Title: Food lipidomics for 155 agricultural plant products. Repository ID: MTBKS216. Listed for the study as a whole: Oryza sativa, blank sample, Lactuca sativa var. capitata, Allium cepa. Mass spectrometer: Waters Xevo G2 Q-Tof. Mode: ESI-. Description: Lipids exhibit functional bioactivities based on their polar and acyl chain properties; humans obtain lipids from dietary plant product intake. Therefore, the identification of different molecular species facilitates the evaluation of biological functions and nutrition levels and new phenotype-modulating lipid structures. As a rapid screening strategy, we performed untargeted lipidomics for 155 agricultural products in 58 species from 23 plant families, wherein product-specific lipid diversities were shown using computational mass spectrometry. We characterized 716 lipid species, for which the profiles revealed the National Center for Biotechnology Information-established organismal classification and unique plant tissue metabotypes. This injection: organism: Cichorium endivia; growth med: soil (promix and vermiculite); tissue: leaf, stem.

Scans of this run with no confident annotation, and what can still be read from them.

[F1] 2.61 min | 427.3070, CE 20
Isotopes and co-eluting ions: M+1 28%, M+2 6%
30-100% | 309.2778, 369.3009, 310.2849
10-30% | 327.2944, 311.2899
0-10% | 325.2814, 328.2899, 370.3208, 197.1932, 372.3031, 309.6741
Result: Ion formula probably C24H43O6-. A better scan would help confirm this. Confidence 0.69.
Peak formulas, by exact mass: 309.2778 = C20H37O2-; 369.3009 = C22H41O4- loss of C2H2O2

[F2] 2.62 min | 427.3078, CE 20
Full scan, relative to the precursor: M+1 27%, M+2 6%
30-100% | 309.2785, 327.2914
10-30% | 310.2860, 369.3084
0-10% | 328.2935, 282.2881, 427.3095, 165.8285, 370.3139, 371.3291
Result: Likely formula C24H44O6 ([M-H]-, ion C24H43O6-). Likely class: Fatty Acyls. A better scan would help confirm this. Confidence 0.74.
Peak formulas, by exact mass: 309.2785 = C20H37O2-; 327.2914 = C20H39O3-; 427.3095 = C24H43O6- (precursor)

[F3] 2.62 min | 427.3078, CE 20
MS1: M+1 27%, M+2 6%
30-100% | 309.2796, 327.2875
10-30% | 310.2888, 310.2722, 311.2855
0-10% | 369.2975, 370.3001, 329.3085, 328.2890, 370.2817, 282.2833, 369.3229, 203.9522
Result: Ion formula probably C24H43O6-. A better scan would help confirm this. Confidence 0.71.
Peak formulas, by exact mass: 309.2796 = C20H37O2-; 329.3085 = C20H41O3- loss of C4H2O3

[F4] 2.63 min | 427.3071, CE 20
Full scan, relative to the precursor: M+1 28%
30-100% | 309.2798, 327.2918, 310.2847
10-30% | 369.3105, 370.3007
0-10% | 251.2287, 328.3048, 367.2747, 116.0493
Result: Ion formula probably C24H43O6-. A better scan would help confirm this. Confidence 0.71.
Peak formulas, by exact mass: 309.2798 = C20H37O2-; 327.2918 = C20H39O3-

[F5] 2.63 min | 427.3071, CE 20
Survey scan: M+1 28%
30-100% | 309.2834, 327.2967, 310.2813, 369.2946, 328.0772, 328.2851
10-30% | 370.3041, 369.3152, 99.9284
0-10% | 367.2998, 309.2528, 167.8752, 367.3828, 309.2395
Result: Ion formula probably C24H43O6-. A better scan would help confirm this. Some main peaks are unassigned, so the spectrum may be mixed.

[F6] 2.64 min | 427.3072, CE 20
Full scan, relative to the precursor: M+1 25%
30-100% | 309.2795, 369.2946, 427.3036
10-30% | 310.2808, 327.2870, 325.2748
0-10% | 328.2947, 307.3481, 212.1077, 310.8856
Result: Ion formula probably C24H43O6-. Confidence 0.59.
Peak formulas, by exact mass: 309.2795 = C20H37O2-; 325.2748 = C20H37O3-; 427.3036 = C24H43O6- (precursor)

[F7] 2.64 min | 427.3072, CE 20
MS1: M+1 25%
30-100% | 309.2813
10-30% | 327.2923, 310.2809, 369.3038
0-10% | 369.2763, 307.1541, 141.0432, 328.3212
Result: Likely formula C24H44O6 ([M-H]-, ion C24H43O6-). Likely class: Fatty Acyls. Confidence 0.79.
Peak formulas, by exact mass: 309.2813 = C20H37O2-; 327.2923 = C20H39O3-; 369.3038 = C22H41O4- loss of C2H2O2

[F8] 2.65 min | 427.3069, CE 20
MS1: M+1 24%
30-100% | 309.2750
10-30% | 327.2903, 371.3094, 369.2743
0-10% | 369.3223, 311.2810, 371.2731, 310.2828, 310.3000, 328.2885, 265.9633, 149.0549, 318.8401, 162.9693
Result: Ion formula probably C24H43O6-. Some main peaks are unassigned, so the spectrum may be mixed.

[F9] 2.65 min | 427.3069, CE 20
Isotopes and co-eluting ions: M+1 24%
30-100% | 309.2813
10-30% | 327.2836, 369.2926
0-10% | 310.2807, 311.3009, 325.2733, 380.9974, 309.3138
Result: Ion formula probably C24H43O6-. Confidence 0.59.
Peak formulas, by exact mass: 309.2813 = C20H37O2-; 309.3138 = C21H41O-; 325.2733 = C20H37O3-

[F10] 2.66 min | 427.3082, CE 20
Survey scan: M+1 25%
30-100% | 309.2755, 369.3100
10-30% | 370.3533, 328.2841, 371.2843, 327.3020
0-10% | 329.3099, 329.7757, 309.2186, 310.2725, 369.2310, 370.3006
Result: Ion formula probably C24H43O6-. Some main peaks are unassigned, so the spectrum may be mixed.

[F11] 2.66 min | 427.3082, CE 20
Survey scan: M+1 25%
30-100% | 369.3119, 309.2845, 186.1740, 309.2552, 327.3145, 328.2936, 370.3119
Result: Ion formula probably C24H43O6-. Some main peaks are unassigned, so the spectrum may be mixed.

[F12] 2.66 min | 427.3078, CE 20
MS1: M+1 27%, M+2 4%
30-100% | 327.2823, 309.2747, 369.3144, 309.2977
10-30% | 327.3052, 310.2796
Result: Ion formula probably C24H43O6-. Some main peaks are unassigned, so the spectrum may be mixed.

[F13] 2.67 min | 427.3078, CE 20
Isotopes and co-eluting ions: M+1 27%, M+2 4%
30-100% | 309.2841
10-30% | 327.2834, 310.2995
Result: Ion formula probably C24H43O6-. Some main peaks are unassigned, so the spectrum may be mixed.

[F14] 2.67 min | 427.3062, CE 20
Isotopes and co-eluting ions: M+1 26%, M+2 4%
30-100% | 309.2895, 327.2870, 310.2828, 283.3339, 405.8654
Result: Composition C24H43O6-; not identified further. A better scan would help confirm this. Some main peaks are unassigned, so the spectrum may be mixed.

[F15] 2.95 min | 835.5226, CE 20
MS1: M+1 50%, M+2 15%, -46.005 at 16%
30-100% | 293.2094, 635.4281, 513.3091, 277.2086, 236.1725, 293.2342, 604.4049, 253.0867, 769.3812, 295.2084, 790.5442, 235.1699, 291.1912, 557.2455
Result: Ion formula probably C46H76O11P-. A better scan would help confirm this.

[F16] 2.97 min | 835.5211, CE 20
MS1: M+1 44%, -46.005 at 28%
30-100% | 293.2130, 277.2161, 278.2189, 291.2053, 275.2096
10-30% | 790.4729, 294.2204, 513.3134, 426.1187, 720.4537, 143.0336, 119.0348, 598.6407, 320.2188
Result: Ion formula probably C46H76O11P-. A better scan would help confirm this. Confidence 0.70.
Peak formulas, by exact mass: 119.0348 = C4H7O4-; 277.2161 = C18H29O2-; 293.2130 = C18H29O3-; 513.3134 = C31H46O4P-

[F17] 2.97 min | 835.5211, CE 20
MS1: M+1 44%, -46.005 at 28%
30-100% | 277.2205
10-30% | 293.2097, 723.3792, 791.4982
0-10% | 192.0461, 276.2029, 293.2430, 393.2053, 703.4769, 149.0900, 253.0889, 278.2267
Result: Ion formula probably C46H76O11P-. A better scan would help confirm this. Some main peaks are unassigned, so the spectrum may be mixed.

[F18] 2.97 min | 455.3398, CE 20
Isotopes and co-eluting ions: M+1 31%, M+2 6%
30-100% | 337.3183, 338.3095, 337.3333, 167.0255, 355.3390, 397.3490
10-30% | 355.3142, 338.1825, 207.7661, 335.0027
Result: Ion formula probably C26H47O6-. A better scan would help confirm this. Some main peaks are unassigned, so the spectrum may be mixed.

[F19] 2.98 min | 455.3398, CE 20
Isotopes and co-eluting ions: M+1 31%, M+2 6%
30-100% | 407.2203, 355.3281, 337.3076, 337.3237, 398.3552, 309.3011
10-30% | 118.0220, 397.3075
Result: Ion formula probably C26H47O6-. A better scan would help confirm this. Some main peaks are unassigned, so the spectrum may be mixed.

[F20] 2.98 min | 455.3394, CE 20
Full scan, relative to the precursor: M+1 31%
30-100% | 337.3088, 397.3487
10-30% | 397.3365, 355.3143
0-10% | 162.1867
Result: Ion formula probably C26H47O6-. Confidence 0.90.
Peak formulas, by exact mass: 337.3088 = C22H41O2-

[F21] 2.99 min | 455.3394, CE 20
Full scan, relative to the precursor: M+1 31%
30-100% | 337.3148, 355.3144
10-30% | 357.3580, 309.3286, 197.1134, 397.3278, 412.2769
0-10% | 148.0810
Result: Ion formula probably C26H47O6-. A better scan would help confirm this. Some main peaks are unassigned, so the spectrum may be mixed.

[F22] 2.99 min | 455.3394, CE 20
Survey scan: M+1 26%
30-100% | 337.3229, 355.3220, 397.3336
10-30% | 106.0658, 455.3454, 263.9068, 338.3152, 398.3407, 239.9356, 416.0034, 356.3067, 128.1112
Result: Ion formula probably C26H47O6-. A better scan would help confirm this. Some main peaks are unassigned, so the spectrum may be mixed.

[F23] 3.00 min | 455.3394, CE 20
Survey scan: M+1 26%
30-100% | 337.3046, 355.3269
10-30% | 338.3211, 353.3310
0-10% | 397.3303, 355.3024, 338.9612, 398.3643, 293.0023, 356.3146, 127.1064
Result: Ion formula probably C26H47O6-. A better scan would help confirm this. Some main peaks are unassigned, so the spectrum may be mixed.

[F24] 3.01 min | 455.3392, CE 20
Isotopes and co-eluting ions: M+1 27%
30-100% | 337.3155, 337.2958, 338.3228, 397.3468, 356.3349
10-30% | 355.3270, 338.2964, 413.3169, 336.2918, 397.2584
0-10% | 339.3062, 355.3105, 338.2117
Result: Ion formula probably C26H47O6-. A better scan would help confirm this. Some main peaks are unassigned, so the spectrum may be mixed.

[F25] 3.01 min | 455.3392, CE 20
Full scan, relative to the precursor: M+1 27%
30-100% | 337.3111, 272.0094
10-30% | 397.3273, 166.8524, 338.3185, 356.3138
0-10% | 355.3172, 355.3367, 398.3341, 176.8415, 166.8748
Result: Ion formula probably C26H47O6-. A better scan would help confirm this. Confidence 0.89.
Peak formulas, by exact mass: 337.3111 = C22H41O2-

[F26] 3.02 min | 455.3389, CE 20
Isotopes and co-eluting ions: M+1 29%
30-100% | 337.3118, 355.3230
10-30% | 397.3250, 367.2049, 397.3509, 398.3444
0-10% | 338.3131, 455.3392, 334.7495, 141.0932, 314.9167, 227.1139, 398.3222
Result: Ion formula probably C26H47O6-. Confidence 0.66.
Peak formulas, by exact mass: 141.0932 = C8H13O2-; 337.3118 = C22H41O2-; 355.3230 = C22H43O3-; 455.3392 = C26H47O6- (precursor)

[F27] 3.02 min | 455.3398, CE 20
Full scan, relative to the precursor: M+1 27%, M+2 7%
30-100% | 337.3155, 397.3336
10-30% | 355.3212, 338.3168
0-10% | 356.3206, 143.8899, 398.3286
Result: Likely formula C26H48O6 ([M-H]-, ion C26H47O6-).

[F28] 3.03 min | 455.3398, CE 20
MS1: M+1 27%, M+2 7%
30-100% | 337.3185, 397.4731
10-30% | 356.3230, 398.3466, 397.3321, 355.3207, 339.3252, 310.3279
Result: Ion formula probably C26H47O6-. Some main peaks are unassigned, so the spectrum may be mixed.

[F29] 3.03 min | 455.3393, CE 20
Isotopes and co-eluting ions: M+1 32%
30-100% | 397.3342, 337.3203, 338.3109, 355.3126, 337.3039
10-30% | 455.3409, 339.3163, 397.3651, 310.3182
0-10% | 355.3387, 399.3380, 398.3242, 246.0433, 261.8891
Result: Ion formula probably C26H47O6-. A better scan would help confirm this. Some main peaks are unassigned, so the spectrum may be mixed.
